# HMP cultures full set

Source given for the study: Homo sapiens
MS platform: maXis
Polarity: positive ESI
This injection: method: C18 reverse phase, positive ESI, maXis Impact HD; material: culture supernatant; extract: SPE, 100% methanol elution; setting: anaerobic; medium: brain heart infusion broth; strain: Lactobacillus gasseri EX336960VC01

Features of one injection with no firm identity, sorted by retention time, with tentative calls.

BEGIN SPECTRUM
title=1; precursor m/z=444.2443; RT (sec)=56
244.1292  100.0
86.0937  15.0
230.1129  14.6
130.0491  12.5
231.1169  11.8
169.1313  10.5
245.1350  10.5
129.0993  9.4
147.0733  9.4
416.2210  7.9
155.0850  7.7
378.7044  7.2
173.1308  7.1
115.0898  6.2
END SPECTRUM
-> Likely formula C19H33N5O7 ([M+H]+, ion C19H34N5O7+). This scan alone may not settle the call. Confidence 0.83.
Peak formulas, by exact mass: 130.0491 C5H8NO3+; 155.0850 C12H11+; 173.1308 C13H17+; 230.1129 C9H16N3O4+; 244.1292 C10H18N3O4+

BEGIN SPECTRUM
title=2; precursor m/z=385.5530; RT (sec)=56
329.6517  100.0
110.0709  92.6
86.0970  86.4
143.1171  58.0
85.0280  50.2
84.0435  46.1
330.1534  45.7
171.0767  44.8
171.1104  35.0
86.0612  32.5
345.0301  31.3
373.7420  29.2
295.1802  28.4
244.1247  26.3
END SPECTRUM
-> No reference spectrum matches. Formula: undetermined. Small ions: 86.0970 C5H12N+, 85.0280 C4H5O2+.

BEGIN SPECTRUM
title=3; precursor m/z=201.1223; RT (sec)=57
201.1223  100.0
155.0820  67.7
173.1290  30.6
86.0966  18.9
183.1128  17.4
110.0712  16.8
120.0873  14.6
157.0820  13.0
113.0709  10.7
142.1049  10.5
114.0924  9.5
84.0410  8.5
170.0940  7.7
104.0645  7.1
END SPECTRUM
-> Likely formula C9H16N2O3 ([M+H]+, ion C9H17N2O3+). Class: Carboxylic acids and derivatives. This scan alone may not settle the call. Confidence 0.92.
Ranked candidates for C9H16N2O3 [M+H]+: CC(C)CC1N=C(O)C(CO)N=C1O, p=0.29; Cyclo-(Ile-Ser), CCC(C)C1NC(=O)C(CO)NC1=O, p=0.14; 1,3-diethyl-6-(hydroxymethyl)piperazine-2,5-dione, CCC1NC(=O)C(CO)N(CC)C1=O, p=0.05; none of these, p=0.52
Peak formulas, by exact mass: 86.0966 C5H12N+; 113.0709 C5H9N2O+; 155.0820 C7H11N2O2+; 173.1290 C8H17N2O2+; 183.1128 C9H15N2O2+; 201.1223 precursor
